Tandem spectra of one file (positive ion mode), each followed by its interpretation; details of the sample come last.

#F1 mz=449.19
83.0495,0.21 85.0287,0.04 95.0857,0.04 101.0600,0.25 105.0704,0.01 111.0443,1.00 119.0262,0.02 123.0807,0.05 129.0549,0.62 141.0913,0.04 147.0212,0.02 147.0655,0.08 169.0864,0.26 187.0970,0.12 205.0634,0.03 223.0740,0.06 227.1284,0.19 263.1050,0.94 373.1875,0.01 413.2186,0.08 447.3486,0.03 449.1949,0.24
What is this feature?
By mass alone: 169.0864 C9H13O3+, 147.0655 C6H11O4+, 129.0549 C6H9O3+, 111.0443 C6H7O2+, 101.0600 C5H9O2+, 83.0495 C5H7O+. tR 572 s.

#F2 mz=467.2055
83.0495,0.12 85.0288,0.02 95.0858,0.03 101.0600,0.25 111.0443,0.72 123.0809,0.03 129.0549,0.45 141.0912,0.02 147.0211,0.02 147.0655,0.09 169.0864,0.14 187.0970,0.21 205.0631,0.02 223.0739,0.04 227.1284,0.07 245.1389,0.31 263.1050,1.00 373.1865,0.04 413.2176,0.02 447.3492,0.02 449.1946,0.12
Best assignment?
By mass alone: 169.0864 C9H13O3+, 147.0655 C6H11O4+, 129.0549 C6H9O3+, 111.0443 C6H7O2+, 101.0600 C5H9O2+, 83.0495 C5H7O+. tR 572 s.

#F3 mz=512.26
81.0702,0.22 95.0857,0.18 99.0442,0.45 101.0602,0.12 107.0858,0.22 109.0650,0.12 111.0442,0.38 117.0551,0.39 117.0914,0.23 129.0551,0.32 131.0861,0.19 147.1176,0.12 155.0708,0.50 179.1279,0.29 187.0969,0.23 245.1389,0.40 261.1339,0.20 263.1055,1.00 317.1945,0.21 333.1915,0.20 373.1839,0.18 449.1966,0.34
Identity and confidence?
By mass alone: 155.0708 C8H11O3+, 147.1176 C11H15+, 131.0861 C10H11+, 129.0551 C6H9O3+, 117.0914 C6H13O2+, 117.0551 C5H9O3+, 111.0442 C6H7O2+, 109.0650 C7H9O+, 107.0858 C8H11+, 101.0602 C5H9O2+, 99.0442 C5H7O2+, 95.0857 C7H11+, 81.0702 C6H9+. tR 572 s.

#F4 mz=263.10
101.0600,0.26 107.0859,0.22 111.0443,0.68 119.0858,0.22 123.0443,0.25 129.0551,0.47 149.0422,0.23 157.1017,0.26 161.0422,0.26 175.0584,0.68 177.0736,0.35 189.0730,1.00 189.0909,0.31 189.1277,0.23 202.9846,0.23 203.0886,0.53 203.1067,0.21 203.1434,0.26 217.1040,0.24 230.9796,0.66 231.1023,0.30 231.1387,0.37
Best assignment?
By mass alone: 129.0551 C6H9O3+, 123.0443 C7H7O2+, 111.0443 C6H7O2+, 107.0859 C8H11+, 101.0600 C5H9O2+. tR 574 s.

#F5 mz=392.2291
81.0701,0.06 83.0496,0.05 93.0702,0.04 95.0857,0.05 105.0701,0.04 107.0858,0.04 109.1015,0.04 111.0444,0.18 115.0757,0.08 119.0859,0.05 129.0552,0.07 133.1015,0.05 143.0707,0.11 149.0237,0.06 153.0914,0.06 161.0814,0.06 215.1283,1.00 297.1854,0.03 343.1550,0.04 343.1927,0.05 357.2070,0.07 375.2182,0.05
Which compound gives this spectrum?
By mass alone: 161.0814 C7H13O4+, 153.0914 C9H13O2+, 143.0707 C7H11O3+, 129.0552 C6H9O3+, 119.0859 C9H11+, 115.0757 C6H11O2+, 111.0444 C6H7O2+, 95.0857 C7H11+, 81.0701 C6H9+. tR 575 s.

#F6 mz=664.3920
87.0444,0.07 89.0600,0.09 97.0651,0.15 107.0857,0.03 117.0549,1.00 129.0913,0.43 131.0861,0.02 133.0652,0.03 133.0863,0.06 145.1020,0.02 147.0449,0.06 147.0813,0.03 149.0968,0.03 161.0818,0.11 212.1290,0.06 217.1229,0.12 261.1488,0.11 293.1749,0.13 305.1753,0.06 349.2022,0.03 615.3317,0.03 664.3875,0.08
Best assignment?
By mass alone: 133.0863 C6H13O3+, 129.0913 C7H13O2+, 117.0549 C5H9O3+, 97.0651 C6H9O+, 89.0600 C4H9O2+, 87.0444 C4H7O2+. tR 577 s.

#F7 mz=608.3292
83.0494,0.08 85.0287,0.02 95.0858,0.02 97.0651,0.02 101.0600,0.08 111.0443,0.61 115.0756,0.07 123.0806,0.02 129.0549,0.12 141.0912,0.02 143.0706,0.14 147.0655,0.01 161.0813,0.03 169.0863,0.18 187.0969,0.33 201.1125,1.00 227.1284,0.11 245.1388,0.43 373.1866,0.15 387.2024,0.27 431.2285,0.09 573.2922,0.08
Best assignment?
By mass alone: 143.0706 C7H11O3+, 129.0549 C6H9O3+, 115.0756 C6H11O2+, 111.0443 C6H7O2+, 101.0600 C5H9O2+, 83.0494 C5H7O+. tR 577 s.

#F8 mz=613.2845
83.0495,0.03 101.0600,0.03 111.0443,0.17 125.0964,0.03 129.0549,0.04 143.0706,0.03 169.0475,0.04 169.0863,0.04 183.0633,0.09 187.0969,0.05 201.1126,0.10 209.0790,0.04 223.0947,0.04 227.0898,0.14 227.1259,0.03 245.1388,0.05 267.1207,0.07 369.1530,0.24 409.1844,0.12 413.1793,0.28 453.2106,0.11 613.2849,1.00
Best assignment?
By mass alone: 143.0706 C7H11O3+, 129.0549 C6H9O3+, 125.0964 C8H13O+, 111.0443 C6H7O2+, 101.0600 C5H9O2+, 83.0495 C5H7O+. tR 578 s.

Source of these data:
Source given for the study: environmental samples
Acquired on: Q Exactive
Preparation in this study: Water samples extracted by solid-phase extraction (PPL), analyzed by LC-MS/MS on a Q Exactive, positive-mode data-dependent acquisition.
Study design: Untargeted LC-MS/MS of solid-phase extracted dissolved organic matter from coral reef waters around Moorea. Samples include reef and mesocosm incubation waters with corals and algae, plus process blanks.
Setting: coral reef, Moorea
Extract: solid-phase extraction (PPL)
Material: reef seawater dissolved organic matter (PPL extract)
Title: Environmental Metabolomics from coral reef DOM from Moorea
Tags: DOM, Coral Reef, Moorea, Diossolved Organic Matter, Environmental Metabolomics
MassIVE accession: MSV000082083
